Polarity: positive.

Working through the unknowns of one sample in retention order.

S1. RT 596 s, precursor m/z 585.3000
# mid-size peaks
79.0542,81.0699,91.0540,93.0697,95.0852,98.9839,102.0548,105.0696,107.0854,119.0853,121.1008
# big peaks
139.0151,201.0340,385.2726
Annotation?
By mass alone: 119.0853 C9H11+, 107.0854 C8H11+, 105.0696 C8H9+, 102.0548 C4H8NO2+, 95.0852 C7H11+, 93.0697 C7H9+, 91.0540 C7H7+, 81.0699 C6H9+, 79.0542 C6H7+.

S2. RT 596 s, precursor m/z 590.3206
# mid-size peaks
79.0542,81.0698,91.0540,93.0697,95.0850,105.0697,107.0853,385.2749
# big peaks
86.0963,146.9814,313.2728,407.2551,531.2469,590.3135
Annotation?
Tentatively the lipid LPC 22:6 (C30H50NO7P, [M+Na]+).
Peaks: 590.3135 C30H50NNaO7P+ (precursor); 531.2469 C27H41NaO7P+ loss of C3H9N; 385.2749 C28H35N+•; 313.2728 C19H37O3+; 146.9814 C2H5NaO4P+; 107.0853 C8H11+; 105.0697 C8H9+; 95.0850 C7H11+; 93.0697 C7H9+; 91.0540 C7H7+; 86.0963 C5H12N+; 81.0698 C6H9+; 79.0542 C6H7+

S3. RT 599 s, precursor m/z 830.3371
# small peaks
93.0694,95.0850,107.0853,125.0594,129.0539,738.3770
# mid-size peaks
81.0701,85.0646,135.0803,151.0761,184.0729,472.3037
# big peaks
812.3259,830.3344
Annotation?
Precursor loses H2O to 812.3259. By mass alone: 135.0803 C9H11O+, 125.0594 C7H9O2+, 107.0853 C8H11+, 95.0850 C7H11+, 93.0694 C7H9+, 85.0646 C5H9O+, 81.0701 C6H9+.

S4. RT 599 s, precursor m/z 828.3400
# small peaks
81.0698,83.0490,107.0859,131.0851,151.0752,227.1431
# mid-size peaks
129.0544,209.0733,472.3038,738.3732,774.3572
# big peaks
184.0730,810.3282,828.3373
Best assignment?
Precursor loses H2O to 810.3282. By mass alone: 151.0752 C9H11O2+, 131.0851 C10H11+, 129.0544 C6H9O3+, 107.0859 C8H11+, 83.0490 C5H7O+, 81.0698 C6H9+.

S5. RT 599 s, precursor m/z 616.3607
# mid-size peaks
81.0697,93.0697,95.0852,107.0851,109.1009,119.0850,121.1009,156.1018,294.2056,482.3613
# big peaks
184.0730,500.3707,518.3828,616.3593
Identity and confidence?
Candidate ion formulas, none certain: C31H55NO9P+ 0.85. Top candidate: [M+H]+ of C31H54NO9P. If C31H55NO9P+: fragments: 518.3828 C31H52NO5+, 294.2056 C17H28NO3+, 184.0730 C5H15NO4P+, 156.1018 C8H14NO2+, 119.0850 C9H11+, 109.1009 C8H13+, 107.0851 C8H11+, 95.0852 C7H11+, 93.0697 C7H9+, 81.0697 C6H9+. Precursor loses H3PO4 to 518.3828.

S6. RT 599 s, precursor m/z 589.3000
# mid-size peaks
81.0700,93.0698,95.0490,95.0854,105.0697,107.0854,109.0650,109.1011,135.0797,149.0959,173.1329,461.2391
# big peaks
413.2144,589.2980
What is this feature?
By mass alone: 149.0959 C10H13O+, 109.1011 C8H13+, 109.0650 C7H9O+, 107.0854 C8H11+, 105.0697 C8H9+, 95.0854 C7H11+, 95.0490 C6H7O+, 93.0698 C7H9+, 81.0700 C6H9+.

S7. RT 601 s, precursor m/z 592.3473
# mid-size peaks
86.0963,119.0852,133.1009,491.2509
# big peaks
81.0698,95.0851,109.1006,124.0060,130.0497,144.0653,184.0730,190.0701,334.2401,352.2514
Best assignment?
By mass alone: 144.0653 C6H10NO3+, 130.0497 C5H8NO3+, 119.0852 C9H11+, 109.1006 C8H13+, 95.0851 C7H11+, 86.0963 C5H12N+, 81.0698 C6H9+.

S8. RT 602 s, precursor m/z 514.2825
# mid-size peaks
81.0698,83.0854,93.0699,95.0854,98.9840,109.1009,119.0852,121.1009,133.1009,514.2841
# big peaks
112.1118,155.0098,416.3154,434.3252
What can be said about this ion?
Candidate ion formulas, none certain: C26H46NO5P2+ 0.10. Precursor loses SO3 to 434.3252. By mass alone: 119.0852 C9H11+, 112.1118 C7H14N+, 109.1009 C8H13+, 95.0854 C7H11+, 93.0699 C7H9+, 83.0854 C6H11+, 81.0698 C6H9+.

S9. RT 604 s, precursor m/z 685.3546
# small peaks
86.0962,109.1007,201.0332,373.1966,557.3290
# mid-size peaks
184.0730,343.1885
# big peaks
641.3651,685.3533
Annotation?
Precursor loses CO2 to 641.3651. By mass alone: 109.1007 C8H13+, 86.0962 C5H12N+.

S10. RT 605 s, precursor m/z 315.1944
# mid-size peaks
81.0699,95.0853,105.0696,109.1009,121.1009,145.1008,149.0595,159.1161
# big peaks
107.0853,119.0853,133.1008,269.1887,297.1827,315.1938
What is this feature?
The ion is C20H27O3+.
Peaks: 315.1938 C20H27O3+ (precursor); 269.1887 C19H25O+ loss of CH2O2; 159.1161 C12H15+ loss of C8H12O3; 149.0595 C9H9O2+ loss of C11H18O; 119.0853 C9H11+ loss of C11H16O3; 109.1009 C8H13+; 107.0853 C8H11+; 105.0696 C8H9+; 95.0853 C7H11+; 81.0699 C6H9+

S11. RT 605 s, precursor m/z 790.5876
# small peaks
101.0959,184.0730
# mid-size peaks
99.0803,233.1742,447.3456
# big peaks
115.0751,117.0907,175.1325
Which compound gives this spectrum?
Likely CC(O)COC(C)COC(C)COC(C)COC(C)COC(C)COC(C)COC(C)COC(C)COC(C)COC(C)COC(C)COC(C)CO (C39H80O14, [M+NH4]+). Class: Organooxygen compounds.
Peaks: 233.1742 C12H25O4+; 175.1325 C9H19O3+; 117.0907 C6H13O2+; 115.0751 C6H11O2+; 101.0959 C6H13O+; 99.0803 C6H11O+
Structure candidates for C39H80O14 [M+NH4]+, most likely first: CC(O)COC(C)COC(C)COC(C)COC(C)COC(C)COC(C)COC(C)COC(C)COC(C)COC(C)COC(C)COC(C)CO 0.76; not listed 0.24

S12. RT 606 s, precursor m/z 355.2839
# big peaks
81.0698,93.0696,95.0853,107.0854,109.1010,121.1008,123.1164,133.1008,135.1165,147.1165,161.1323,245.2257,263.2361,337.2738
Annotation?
Ion C21H39O4+, likely [M+H]+ of C21H38O4; structure open.
Peaks: 337.2738 C21H37O3+ loss of H2O; 263.2361 C18H31O+ loss of C3H8O3; 245.2257 C18H29+ loss of C3H10O4; 161.1323 C12H17+ loss of C9H22O4; 147.1165 C11H15+; 135.1165 C10H15+; 123.1164 C9H15+; 109.1010 C8H13+; 107.0854 C8H11+; 95.0853 C7H11+; 93.0696 C7H9+; 81.0698 C6H9+

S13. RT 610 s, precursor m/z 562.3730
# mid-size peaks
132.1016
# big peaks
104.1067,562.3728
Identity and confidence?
[M+H]+ of C32H51NO7; a weak lead is LDGCC 22:6, CCC=CCC=CCC=CCC=CCC=CCC=CCCC(=O)OCC(O)COC(OCC[N+](C)(C)C)C(=O)[O-] or something close to it. Class: Glycerolipids.
Peaks: 562.3728 C32H52NO7+ (precursor); 132.1016 C6H14NO2+; 104.1067 C5H14NO+
Structure candidates for C32H51NO7 [M+H]+, most likely first: LDGCC 22:6, CCC=CCC=CCC=CCC=CCC=CCC=CCCC(=O)OCC(O)COC(OCC[N+](C)(C)C)C(=O)[O-] 0.67; CCC=CCC=CCC=CCC=CCC=CCC=CCCC(=O)OC(CO)COC(OCC[N+](C)(C)C)C(=O)[O-] (in silico) 0.03; not listed 0.30

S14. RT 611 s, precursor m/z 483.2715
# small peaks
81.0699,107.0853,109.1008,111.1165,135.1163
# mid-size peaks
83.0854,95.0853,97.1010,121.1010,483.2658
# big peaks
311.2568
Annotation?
Ion C22H44O9P+, likely [M+H]+ of C22H43O9P; structure open.
Peaks: 483.2658 C22H44O9P+ (precursor); 311.2568 C19H35O3+ loss of C3H9O6P; 135.1163 C10H15+; 111.1165 C8H15+; 109.1008 C8H13+; 107.0853 C8H11+; 97.1010 C7H13+; 95.0853 C7H11+; 83.0854 C6H11+; 81.0699 C6H9+

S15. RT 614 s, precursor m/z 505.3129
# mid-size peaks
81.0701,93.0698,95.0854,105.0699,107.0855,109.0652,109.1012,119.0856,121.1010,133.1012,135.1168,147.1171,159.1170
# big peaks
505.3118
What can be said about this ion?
Ion C27H46NaO7+, likely [M+Na]+ of C27H46O7; structure open.
Peaks: 505.3118 C27H46NaO7+ (precursor); 159.1170 C12H15+; 147.1171 C11H15+; 135.1168 C10H15+; 119.0856 C9H11+; 109.1012 C8H13+; 109.0652 C7H9O+; 107.0855 C8H11+; 105.0699 C8H9+; 95.0854 C7H11+; 93.0698 C7H9+; 81.0701 C6H9+

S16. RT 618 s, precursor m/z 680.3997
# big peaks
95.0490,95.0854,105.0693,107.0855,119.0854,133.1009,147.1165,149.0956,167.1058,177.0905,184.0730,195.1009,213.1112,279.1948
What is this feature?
Candidate ion formulas, none certain: C36H58NO11+ 0.63. Top candidate: [M+NH4]+ of C36H54O11. If C36H58NO11+: main product ions: 279.1948 C17H27O3+, 213.1112 C11H17O4+, 195.1009 C11H15O3+, 177.0905 C11H13O2+, 167.1058 C10H15O2+, 149.0956 C10H13O+, 147.1165 C11H15+, 119.0854 C9H11+, 107.0855 C8H11+, 105.0693 C8H9+, 95.0854 C7H11+, 95.0490 C6H7O+.

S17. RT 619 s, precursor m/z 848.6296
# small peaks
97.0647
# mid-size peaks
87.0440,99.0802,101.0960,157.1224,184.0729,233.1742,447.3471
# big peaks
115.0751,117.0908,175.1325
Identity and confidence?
Likely CC(O)COC(C)COC(C)COC(C)COC(C)COC(C)COC(C)COC(C)COC(C)COC(C)COC(C)COC(C)COC(C)COC(C)CO (C42H86O15, [M+NH4]+). Class: Organooxygen compounds.
Peaks: 447.3471 C28H47O4+; 233.1742 C12H25O4+; 184.0729 C9H12O4+•; 175.1325 C9H19O3+; 157.1224 C9H17O2+; 117.0908 C6H13O2+; 115.0751 C6H11O2+; 101.0960 C6H13O+; 99.0802 C6H11O+; 97.0647 C6H9O+; 87.0440 C4H7O2+
Structure candidates for C42H86O15 [M+NH4]+, most likely first: CC(O)COC(C)COC(C)COC(C)COC(C)COC(C)COC(C)COC(C)COC(C)COC(C)COC(C)COC(C)COC(C)COC(C)CO 0.78; not listed 0.22

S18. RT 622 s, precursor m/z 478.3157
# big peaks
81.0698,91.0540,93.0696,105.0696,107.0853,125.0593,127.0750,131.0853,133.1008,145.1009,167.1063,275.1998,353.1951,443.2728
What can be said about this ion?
Ion C27H44NO6+, likely [M+NH4]+ of C27H40O6; structure open.
Peaks: 353.1951 C19H29O6+ loss of C8H15N; 275.1998 C18H27O2+; 167.1063 C10H15O2+; 131.0853 C10H11+; 127.0750 C7H11O2+; 125.0593 C7H9O2+; 107.0853 C8H11+; 105.0696 C8H9+; 93.0696 C7H9+; 91.0540 C7H7+; 81.0698 C6H9+

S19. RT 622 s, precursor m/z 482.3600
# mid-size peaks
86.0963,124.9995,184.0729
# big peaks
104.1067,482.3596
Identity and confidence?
Likely the lipid LPC O-16:0 (C24H52NO6P, [M+H]+).
Peaks: 482.3596 C24H53NO6P+ (precursor); 184.0729 C5H15NO4P+; 124.9995 C2H6O4P+; 104.1067 C5H14NO+; 86.0963 C5H12N+

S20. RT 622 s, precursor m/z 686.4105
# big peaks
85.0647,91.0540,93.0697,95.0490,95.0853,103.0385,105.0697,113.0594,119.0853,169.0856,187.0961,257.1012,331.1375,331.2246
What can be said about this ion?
Ion C35H60NO12+, likely [M+NH4]+ of C35H56O12; structure open.
Peaks: 331.2246 C21H31O3+; 331.1375 C15H23O8+; 257.1012 C12H17O6+; 187.0961 C9H15O4+; 169.0856 C9H13O3+; 119.0853 C9H11+; 113.0594 C6H9O2+; 105.0697 C8H9+; 103.0385 C4H7O3+; 95.0853 C7H11+; 95.0490 C6H7O+; 93.0697 C7H9+; 91.0540 C7H7+; 85.0647 C5H9O+

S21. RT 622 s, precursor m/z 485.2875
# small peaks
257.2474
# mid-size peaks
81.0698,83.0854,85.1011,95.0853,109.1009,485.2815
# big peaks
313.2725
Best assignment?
Tentatively the lipid LPG 16:0 (C22H45O9P, [M+H]+).
Peaks: 485.2815 C22H46O9P+ (precursor); 313.2725 C19H37O3+ loss of C3H9O6P; 257.2474 C16H33O2+; 109.1009 C8H13+; 95.0853 C7H11+; 85.1011 C6H13+; 83.0854 C6H11+; 81.0698 C6H9+

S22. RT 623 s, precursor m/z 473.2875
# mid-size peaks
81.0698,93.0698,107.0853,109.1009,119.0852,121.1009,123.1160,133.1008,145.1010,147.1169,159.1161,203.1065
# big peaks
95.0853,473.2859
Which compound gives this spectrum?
Tentative composition C26H42NaO6+. Another ion of the same compound would help confirm this.
Peaks: 473.2859 C26H42NaO6+ (precursor); 203.1065 C13H15O2+; 159.1161 C12H15+; 147.1169 C11H15+; 123.1160 C9H15+; 119.0852 C9H11+; 109.1009 C8H13+; 107.0853 C8H11+; 95.0853 C7H11+; 93.0698 C7H9+; 81.0698 C6H9+

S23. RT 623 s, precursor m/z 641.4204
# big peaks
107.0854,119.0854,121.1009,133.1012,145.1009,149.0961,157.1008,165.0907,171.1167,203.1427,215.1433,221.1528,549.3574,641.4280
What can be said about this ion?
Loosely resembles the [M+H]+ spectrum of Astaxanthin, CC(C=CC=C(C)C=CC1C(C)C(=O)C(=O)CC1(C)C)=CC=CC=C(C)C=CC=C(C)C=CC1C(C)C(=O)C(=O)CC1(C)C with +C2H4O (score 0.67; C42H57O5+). Candidate ion formulas, none certain: C42H57O5+ 0.26. By mass alone: 171.1167 C13H15+, 157.1008 C12H13+, 149.0961 C10H13O+, 119.0854 C9H11+, 107.0854 C8H11+.

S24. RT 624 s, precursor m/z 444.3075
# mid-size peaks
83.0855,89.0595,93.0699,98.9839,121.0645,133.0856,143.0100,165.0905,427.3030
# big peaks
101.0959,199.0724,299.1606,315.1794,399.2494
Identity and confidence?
Tentative composition C20H47NO7P+.
Peaks: 399.2494 C18H40O7P+ loss of C2H7N; 299.1606 C12H28O6P+ loss of C8H19NO; 199.0724 C6H16O5P+; 165.0905 C10H13O2+; 143.0100 C2H8O5P+; 121.0645 C8H9O+; 101.0959 C6H13O+; 98.9839 H4O4P+; 93.0699 C7H9+; 89.0595 C4H9O2+; 83.0855 C6H11+

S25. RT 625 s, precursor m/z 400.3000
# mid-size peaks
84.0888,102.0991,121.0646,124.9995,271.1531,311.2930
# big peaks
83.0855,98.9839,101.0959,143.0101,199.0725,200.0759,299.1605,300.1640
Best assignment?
By mass alone: 121.0646 C8H9O+, 101.0959 C6H13O+, 83.0855 C6H11+.

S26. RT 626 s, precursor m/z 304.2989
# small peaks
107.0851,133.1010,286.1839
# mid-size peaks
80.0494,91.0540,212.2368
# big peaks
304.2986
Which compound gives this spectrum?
[M]+ of C21H38N; a weak lead is Benzododecinium, CCCCCCCCCCCC[N+](C)(C)Cc1ccccc1 or something close to it.
Peaks: 304.2986 C21H38N+ (precursor); 212.2368 C14H30N+ loss of C7H8; 107.0851 C8H11+ loss of C13H27N; 91.0540 C7H7+; 80.0494 C5H6N+
Structure candidates for C21H38N [M]+, most likely first: Benzododecinium, CCCCCCCCCCCC[N+](C)(C)Cc1ccccc1 0.68; Cetylpyridinium, CCCCCCCCCCCCCCCC[n+]1ccccc1 0.06; not listed 0.26

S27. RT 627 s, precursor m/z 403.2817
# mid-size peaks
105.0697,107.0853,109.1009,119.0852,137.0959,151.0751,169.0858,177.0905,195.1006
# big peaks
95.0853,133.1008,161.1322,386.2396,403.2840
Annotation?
By mass alone: 169.0858 C9H13O3+, 161.1322 C12H17+, 137.0959 C9H13O+, 119.0852 C9H11+, 109.1009 C8H13+, 107.0853 C8H11+, 105.0697 C8H9+, 95.0853 C7H11+.

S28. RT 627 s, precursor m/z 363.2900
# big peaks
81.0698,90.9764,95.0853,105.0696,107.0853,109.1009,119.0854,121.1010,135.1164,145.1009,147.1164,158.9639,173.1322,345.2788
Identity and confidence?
Tentative composition C23H39O3+.
Peaks: 345.2788 C23H37O2+ loss of H2O; 173.1322 C13H17+ loss of C10H22O3; 147.1164 C11H15+; 135.1164 C10H15+; 119.0854 C9H11+; 109.1009 C8H13+; 107.0853 C8H11+; 105.0696 C8H9+; 95.0853 C7H11+; 81.0698 C6H9+

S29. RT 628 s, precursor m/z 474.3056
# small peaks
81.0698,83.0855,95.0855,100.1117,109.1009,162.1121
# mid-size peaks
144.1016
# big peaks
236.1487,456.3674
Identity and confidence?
Tentative composition C24H44NO8+.
Peaks: 236.1487 C10H22NO5+; 162.1121 C7H16NO3+; 144.1016 C7H14NO2+; 109.1009 C8H13+; 100.1117 C6H14N+; 95.0855 C7H11+; 83.0855 C6H11+; 81.0698 C6H9+
